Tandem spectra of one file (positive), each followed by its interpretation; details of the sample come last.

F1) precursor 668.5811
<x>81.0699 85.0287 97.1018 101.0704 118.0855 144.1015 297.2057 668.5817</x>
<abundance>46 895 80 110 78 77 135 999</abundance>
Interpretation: Fragments with one fitting formula: 118.0855 C5H12NO2+, 101.0704 C4H9N2O+, 97.1018 C7H13+, 85.0287 C4H5O2+, 81.0699 C6H9+. Eluted at 22.9 min.

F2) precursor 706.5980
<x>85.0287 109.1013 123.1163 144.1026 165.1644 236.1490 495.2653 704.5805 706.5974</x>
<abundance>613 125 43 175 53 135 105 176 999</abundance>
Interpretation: Tentative formulas, best first: C43H80NO6+ (score 0.74, explains 90%). If C43H80NO6+: fragment formulas: 236.1490 C10H22NO5+, 165.1644 C12H21+, 123.1163 C9H15+, 109.1013 C8H13+, 85.0287 C4H5O2+. Eluted at 22.9 min.

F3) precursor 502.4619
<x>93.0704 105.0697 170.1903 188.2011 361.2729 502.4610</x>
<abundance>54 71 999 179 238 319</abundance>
<annotation>"C7H9+" "C8H9+" "C11H24N+" "C11H26NO+" "" "precursor"</annotation>
Interpretation: Best ion formula, uncertain: C33H60NO2+. Eluted at 19.6 min.

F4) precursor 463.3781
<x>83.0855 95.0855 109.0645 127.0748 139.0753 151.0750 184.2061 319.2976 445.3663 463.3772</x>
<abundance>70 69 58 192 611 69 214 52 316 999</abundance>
<annotation>"C6H11+" "C7H11+" "C7H9O+" "C7H11O2+" "C8H11O2+" "C9H11O2+" "" "" "C29H49O3+" "precursor"</annotation>
Interpretation: Best ion formula, uncertain: C29H51O4+. Eluted at 19.0 min.
Chance of each structure for C29H50O4 [M+H]+: Alpha-Tocospiro A, CC(=O)C1(O)C(C)=C(C)C(=O)C12CCC(C)(CCCC(C)CCCC(C)CCCC(C)C)O2 (23%) | CC(=O)C12OC(C)(CCCC(C)CCCC(C)CCCC(C)C)CCC1(O)C(=O)C(C)=C2C (7%) | CC1=C(C)C(=O)C2(C)OC(C)(CCCC(C)CCCC(C)CCCC(C)C)CCC2(O)C1=O (5%) | CC1=C(C)C(=O)C2(CCC(C)(O)CCCC(C)CCCC(C)CCCC(C)C)OC2(C)C1=O (5%) | CC1=C(C)C(=O)C2(CCC(C)(CCCC(C)CCCC(C)CCCC(C)C)O2)C(C)(O)C1=O (5%) | other (55%)

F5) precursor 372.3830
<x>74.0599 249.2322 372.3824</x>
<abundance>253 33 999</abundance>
<annotation>"C3H8NO+" "" "precursor"</annotation>
Interpretation: Best ion formula, uncertain: C23H50NO2+. Eluted at 21.9 min.

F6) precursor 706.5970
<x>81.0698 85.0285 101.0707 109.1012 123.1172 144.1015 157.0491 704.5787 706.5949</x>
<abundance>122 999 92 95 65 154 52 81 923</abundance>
<annotation>"C6H9+" "C4H5O2+" "" "C8H13+" "C9H15+" "C7H14NO2+" "C7H9O4+" "" "precursor"</annotation>
Interpretation: Best ion formula, uncertain: C43H80NO6+. Eluted at 23.3 min.

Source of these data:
Sample origin: Orbicella faveolata
Mass spectrometer: impact II
Preparation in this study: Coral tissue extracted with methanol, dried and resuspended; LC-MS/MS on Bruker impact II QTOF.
Time: Summer
Material: coral tissue extract
Health: healthy (SCTLD absent)
Treatment: amoxicillin
Setting: Looe
Title: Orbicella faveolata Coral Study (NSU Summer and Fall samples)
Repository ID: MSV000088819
